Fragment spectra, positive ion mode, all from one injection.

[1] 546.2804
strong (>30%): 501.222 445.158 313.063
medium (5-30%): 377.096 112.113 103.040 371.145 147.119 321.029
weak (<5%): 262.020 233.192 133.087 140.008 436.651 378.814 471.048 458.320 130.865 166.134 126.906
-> Precursor loses C2H7N to 501.222. Formula candidates: C30H41KN3O4+ 0.56. If right, neutral C30H41N3O4, [M+K]+. Under C30H41KN3O4+: fragments: 501.222 C28H34KN2O4+, 445.158 C24H26KN2O4+, 377.096 C19H18KN2O4+, 371.145 C23H24KO2+, 321.029 C15H10KN2O4+, 313.063 C14H14KN2O4+, 233.192 C16H25O+, 147.119 C11H15+, 112.113 C7H14N+, 103.040 C4H7O3+. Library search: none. Retention time: 16.7 min.

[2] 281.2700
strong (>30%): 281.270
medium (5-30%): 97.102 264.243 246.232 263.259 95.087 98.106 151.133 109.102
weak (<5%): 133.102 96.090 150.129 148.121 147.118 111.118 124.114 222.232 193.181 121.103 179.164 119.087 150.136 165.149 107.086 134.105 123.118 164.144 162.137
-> Precursor loses NH3 to 264.243, H2O to 263.259, H2O + NH3 to 246.232. Small ions: 150.129 C10H16N+, 124.114 C8H14N+. No formula scored well. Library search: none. Retention time: 16.9 min.

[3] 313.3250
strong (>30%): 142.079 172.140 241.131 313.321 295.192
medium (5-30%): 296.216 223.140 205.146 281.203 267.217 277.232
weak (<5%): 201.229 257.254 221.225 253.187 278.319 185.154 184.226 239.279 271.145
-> The ion is C19H41N2O+. A better scan would help confirm this. Some main peaks are unassigned, so the spectrum may be mixed. Retention time: 17.1 min.

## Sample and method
Organism or sample type: Mus musculus
Instrument: LTQ Orbitrap Velos
Study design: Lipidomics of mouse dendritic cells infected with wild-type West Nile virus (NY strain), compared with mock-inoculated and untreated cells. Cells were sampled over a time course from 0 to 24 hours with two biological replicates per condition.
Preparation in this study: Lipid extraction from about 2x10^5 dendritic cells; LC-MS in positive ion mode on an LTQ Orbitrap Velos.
Time: 0 h
Treatment: untreated
Material: dendritic cells
Method: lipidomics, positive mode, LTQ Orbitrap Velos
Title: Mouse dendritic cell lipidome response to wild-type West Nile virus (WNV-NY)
